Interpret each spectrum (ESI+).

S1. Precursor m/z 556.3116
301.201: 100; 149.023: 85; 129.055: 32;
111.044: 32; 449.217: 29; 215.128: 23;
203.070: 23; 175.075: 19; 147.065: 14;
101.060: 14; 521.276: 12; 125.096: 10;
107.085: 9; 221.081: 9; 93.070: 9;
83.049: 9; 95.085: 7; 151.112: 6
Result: Ion formula probably C28H46NO10+. RT = 5.3 min.
Peak formulas, by exact mass: 83.049 = C5H7O+; 93.070 = C7H9+; 95.085 = C7H11+; 101.060 = C5H9O2+; 107.085 = C8H11+; 111.044 = C6H7O2+; 129.055 = C6H9O3+; 147.065 = C6H11O4+; 149.023 = C8H5O3+; 151.112 = C10H15O+; 175.075 = C11H11O2+; 203.070 = C12H11O3+; 215.128 = C11H19O4+; 221.081 = C12H13O4+; 301.201 = C16H29O5+; 521.276 = C28H41O9+ loss of H2O + NH3

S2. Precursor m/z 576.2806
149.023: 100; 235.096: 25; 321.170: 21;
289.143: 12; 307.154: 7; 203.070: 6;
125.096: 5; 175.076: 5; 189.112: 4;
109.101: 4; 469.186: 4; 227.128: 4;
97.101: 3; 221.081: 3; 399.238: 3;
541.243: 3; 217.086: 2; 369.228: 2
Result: C30H42NO10+; most likely C30H38O10 as [M+NH4]+. No structure assigned. RT = 5.4 min.
Peak formulas, by exact mass: 149.023 = C8H5O3+; 175.076 = C11H11O2+; 189.112 = C9H17O4+; 203.070 = C12H11O3+; 235.096 = C13H15O4+; 289.143 = C17H21O4+; 307.154 = C17H23O5+; 321.170 = C18H25O5+

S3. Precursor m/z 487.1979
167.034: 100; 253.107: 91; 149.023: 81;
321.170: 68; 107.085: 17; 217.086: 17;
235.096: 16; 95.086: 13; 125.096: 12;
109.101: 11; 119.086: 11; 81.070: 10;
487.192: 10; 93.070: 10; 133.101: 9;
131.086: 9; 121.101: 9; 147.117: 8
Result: Ion formula probably C26H31O9+. A better scan would help confirm this. RT = 5.2 min.
Peak formulas, by exact mass: 81.070 = C6H9+; 93.070 = C7H9+; 95.086 = C7H11+; 107.085 = C8H11+; 109.101 = C8H13+; 119.086 = C9H11+; 131.086 = C10H11+; 147.117 = C11H15+; 149.023 = C8H5O3+; 167.034 = C8H7O4+; 217.086 = C13H13O3+; 235.096 = C13H15O4+; 253.107 = C13H17O5+; 321.170 = C18H25O5+; 487.192 = C26H31O9+ (precursor)

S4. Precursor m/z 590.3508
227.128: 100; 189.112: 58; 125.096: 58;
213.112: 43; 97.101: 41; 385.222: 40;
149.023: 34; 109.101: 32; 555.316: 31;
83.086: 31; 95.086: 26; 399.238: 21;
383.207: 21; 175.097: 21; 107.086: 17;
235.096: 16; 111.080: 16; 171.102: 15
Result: Small ions: 171.102 C9H15O3+, 111.080 C7H11O+, 109.101 C8H13+, 107.086 C8H11+, 97.101 C7H13+, 95.086 C7H11+, 83.086 C6H11+. Formula candidates: C29H52NO11+ (score 0.19, explains 100%). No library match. RT = 5.4 min

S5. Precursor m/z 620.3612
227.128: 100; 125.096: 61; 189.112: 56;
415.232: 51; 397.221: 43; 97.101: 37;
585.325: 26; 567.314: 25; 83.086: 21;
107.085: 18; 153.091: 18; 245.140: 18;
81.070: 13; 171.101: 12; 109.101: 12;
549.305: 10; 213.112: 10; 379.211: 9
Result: Ion formula probably C30H54NO12+. RT = 5.2 min.
Peak formulas, by exact mass: 81.070 = C6H9+; 83.086 = C6H11+; 97.101 = C7H13+; 107.085 = C8H11+; 109.101 = C8H13+; 153.091 = C9H13O2+; 171.101 = C9H15O3+; 189.112 = C9H17O4+; 213.112 = C11H17O4+; 227.128 = C12H19O4+; 397.221 = C21H33O7+; 415.232 = C21H35O8+; 549.305 = C30H45O9+ loss of H9NO3; 567.314 = C30H47O10+ loss of 2 H2O + NH3; 585.325 = C30H49O11+ loss of H2O + NH3

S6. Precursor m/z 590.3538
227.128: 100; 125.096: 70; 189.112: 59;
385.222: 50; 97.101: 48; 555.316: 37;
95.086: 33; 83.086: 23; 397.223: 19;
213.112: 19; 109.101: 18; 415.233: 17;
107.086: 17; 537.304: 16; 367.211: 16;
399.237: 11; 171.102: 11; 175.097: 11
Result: Precursor loses H2O + NH3 to 555.316. Formula candidates: C29H52NO11+ (score 0.76, explains 100%). Assuming C29H52NO11+: assigned ions: 555.316 C29H47O10+, 537.304 C29H45O9+, 415.233 C21H35O8+, 399.237 C21H35O7+, 397.223 C21H33O7+, 385.222 C20H33O7+, 367.211 C20H31O6+, 227.128 C12H19O4+, 213.112 C11H17O4+, 189.112 C9H17O4+, 175.097 C8H15O4+, 171.102 C9H15O3+, 109.101 C8H13+, 107.086 C8H11+, 97.101 C7H13+, 95.086 C7H11+, 83.086 C6H11+. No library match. RT = 5.4 min

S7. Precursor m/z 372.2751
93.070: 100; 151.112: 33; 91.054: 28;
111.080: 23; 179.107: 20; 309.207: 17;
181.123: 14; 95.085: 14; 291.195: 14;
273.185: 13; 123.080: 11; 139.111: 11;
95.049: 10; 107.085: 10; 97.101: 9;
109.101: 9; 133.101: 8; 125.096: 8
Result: C20H38NO5+; most likely C20H34O5 as [M+NH4]+. No structure assigned. A better scan would help confirm this. RT = 5.4 min.
Peak formulas, by exact mass: 91.054 = C7H7+; 93.070 = C7H9+; 95.049 = C6H7O+; 95.085 = C7H11+; 97.101 = C7H13+; 107.085 = C8H11+; 109.101 = C8H13+; 111.080 = C7H11O+; 139.111 = C9H15O+; 151.112 = C10H15O+; 179.107 = C11H15O2+; 181.123 = C11H17O2+; 273.185 = C18H25O2+ loss of C2H13NO3; 291.195 = C18H27O3+ loss of C2H11NO2; 309.207 = C18H29O4+ loss of C2H9NO

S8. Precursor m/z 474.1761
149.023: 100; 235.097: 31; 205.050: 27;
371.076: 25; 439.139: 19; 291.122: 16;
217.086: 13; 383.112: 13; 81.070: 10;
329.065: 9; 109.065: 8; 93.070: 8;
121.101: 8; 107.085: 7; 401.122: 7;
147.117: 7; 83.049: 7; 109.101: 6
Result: Ion formula probably C24H28NO9+. RT = 5.2 min.
Peak formulas, by exact mass: 81.070 = C6H9+; 83.049 = C5H7O+; 93.070 = C7H9+; 107.085 = C8H11+; 109.065 = C7H9O+; 109.101 = C8H13+; 147.117 = C11H15+; 149.023 = C8H5O3+; 205.050 = C11H9O4+; 217.086 = C13H13O3+; 235.097 = C13H15O4+; 291.122 = C16H19O5+; 329.065 = C17H13O7+; 371.076 = C19H15O8+; 383.112 = C21H19O7+ loss of C3H9NO2; 401.122 = C21H21O8+ loss of C3H7NO; 439.139 = C24H23O8+ loss of H2O + NH3

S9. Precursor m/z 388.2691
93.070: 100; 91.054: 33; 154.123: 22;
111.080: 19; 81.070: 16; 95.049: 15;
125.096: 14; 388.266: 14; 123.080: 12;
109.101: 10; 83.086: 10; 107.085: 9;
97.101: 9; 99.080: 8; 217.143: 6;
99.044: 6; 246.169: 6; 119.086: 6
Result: Ion formula probably C20H38NO6+. RT = 5.4 min.
Peak formulas, by exact mass: 81.070 = C6H9+; 83.086 = C6H11+; 91.054 = C7H7+; 93.070 = C7H9+; 95.049 = C6H7O+; 97.101 = C7H13+; 99.044 = C5H7O2+; 99.080 = C6H11O+; 107.085 = C8H11+; 109.101 = C8H13+; 111.080 = C7H11O+; 119.086 = C9H11+; 154.123 = C9H16NO+; 217.143 = C11H21O4+; 246.169 = C12H24NO4+; 388.266 = C20H38NO6+ (precursor)

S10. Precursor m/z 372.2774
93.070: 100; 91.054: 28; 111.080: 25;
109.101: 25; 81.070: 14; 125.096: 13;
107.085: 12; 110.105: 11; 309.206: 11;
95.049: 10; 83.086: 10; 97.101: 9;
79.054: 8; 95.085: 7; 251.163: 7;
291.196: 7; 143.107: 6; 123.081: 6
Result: Small ions: 143.107 C8H15O2+, 111.080 C7H11O+, 109.101 C8H13+, 107.085 C8H11+, 97.101 C7H13+, 95.085 C7H11+, 95.049 C6H7O+, 93.070 C7H9+, 91.054 C7H7+, 83.086 C6H11+, 81.070 C6H9+, 79.054 C6H7+. Often a marker: 91.054 (benzyl or tropylium); isomers are possible. Formula: undetermined. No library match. RT = 5.4 min

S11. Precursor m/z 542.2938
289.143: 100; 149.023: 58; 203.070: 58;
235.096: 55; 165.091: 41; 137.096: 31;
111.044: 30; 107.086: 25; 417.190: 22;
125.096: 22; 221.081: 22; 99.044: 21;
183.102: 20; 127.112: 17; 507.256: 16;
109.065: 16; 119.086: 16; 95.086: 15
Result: Ion formula probably C25H45NNaO10+. This ion alone may not settle the call. RT = 5.2 min.
Peak formulas, by exact mass: 95.086 = C7H11+; 99.044 = C5H7O2+; 107.086 = C8H11+; 109.065 = C7H9O+; 111.044 = C6H7O2+; 119.086 = C9H11+; 127.112 = C8H15O+; 137.096 = C9H13O+; 149.023 = C8H5O3+; 165.091 = C10H13O2+; 183.102 = C10H15O3+; 203.070 = C12H11O3+; 221.081 = C12H13O4+; 235.096 = C13H15O4+; 289.143 = C17H21O4+

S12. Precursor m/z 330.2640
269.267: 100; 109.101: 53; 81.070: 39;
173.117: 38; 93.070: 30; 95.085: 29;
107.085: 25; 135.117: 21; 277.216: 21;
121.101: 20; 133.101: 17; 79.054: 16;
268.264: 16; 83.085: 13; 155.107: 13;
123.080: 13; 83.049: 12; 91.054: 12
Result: C18H36NO4+; most likely C18H32O4 as [M+NH4]+. No structure assigned. RT = 5.3 min.
Peak formulas, by exact mass: 79.054 = C6H7+; 81.070 = C6H9+; 83.049 = C5H7O+; 83.085 = C6H11+; 91.054 = C7H7+; 93.070 = C7H9+; 95.085 = C7H11+; 107.085 = C8H11+; 109.101 = C8H13+; 135.117 = C10H15+; 155.107 = C9H15O2+; 173.117 = C9H17O3+; 268.264 = C17H34NO+ loss of CH2O3; 277.216 = C18H29O2+ loss of 2 H2O + NH3

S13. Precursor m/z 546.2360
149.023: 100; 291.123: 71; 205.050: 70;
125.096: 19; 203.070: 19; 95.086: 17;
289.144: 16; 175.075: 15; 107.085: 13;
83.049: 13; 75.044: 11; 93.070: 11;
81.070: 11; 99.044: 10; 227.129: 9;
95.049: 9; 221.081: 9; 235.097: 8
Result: Small ions: 107.085 C8H11+, 99.044 C5H7O2+, 95.086 C7H11+, 95.049 C6H7O+, 93.070 C7H9+, 83.049 C5H7O+, 81.070 C6H9+, 75.044 C3H7O2+. Formula: undetermined. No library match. RT = 5.3 min

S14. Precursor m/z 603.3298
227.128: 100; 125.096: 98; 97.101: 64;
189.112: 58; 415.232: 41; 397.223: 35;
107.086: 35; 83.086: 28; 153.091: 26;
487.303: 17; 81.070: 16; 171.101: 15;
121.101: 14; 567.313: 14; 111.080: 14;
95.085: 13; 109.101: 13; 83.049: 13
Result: Small ions: 111.080 C7H11O+, 109.101 C8H13+, 107.086 C8H11+, 97.101 C7H13+, 95.085 C7H11+, 83.086 C6H11+, 83.049 C5H7O+, 81.070 C6H9+. Formula: undetermined. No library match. RT = 5.2 min

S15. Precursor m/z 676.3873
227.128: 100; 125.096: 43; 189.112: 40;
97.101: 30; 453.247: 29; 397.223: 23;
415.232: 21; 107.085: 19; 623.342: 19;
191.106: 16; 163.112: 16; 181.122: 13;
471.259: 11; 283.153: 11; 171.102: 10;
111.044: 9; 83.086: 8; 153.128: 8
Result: Small ions: 171.102 C9H15O3+, 163.112 C11H15O+, 153.128 C10H17O+, 111.044 C6H7O2+, 107.085 C8H11+, 97.101 C7H13+, 83.086 C6H11+. Formula candidates: C33H58NO13+ (score 0.14, explains 100%). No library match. RT = 5.3 min

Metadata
Study organism: Homo sapiens
Instrument: Q Exactive
Setting: house
Extract: ethanol
Material: surface swab
Title: Homechem LCMS data
MassIVE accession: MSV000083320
